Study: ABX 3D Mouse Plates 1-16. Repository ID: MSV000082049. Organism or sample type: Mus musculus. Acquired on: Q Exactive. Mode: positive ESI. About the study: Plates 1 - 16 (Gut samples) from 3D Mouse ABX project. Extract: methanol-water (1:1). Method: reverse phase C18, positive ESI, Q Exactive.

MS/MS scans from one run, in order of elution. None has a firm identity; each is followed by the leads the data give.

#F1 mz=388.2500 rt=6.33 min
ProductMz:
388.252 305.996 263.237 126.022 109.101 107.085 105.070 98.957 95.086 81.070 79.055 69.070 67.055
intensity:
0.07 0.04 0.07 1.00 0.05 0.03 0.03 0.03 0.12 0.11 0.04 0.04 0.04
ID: Probably FA 18:2 amide of taurine, C20H37NO4S, as [M+H]+.
Annotated peaks: 388.252 C20H38NO4S+ precursor | 263.237 C18H31O+ | 126.022 C2H8NO3S+ | 109.101 C8H13+ | 95.086 C7H11+ | 81.070 C6H9+ | 69.070 C5H9+ | 67.055 C5H7+

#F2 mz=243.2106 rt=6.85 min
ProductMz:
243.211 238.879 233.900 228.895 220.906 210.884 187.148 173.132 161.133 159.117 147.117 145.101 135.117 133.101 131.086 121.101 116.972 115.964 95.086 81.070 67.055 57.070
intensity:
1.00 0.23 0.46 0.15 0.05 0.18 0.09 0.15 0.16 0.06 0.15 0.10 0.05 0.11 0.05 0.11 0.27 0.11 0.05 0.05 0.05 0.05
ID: The ion is C18H27+. This scan alone may not settle the call.

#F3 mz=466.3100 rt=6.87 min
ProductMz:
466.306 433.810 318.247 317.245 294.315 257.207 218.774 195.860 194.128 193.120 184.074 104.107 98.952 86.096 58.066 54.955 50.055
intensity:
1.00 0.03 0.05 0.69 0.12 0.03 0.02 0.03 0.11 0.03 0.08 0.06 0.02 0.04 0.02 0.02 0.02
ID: Small ions: 104.107 C5H14NO+, 86.096 C5H12N+.
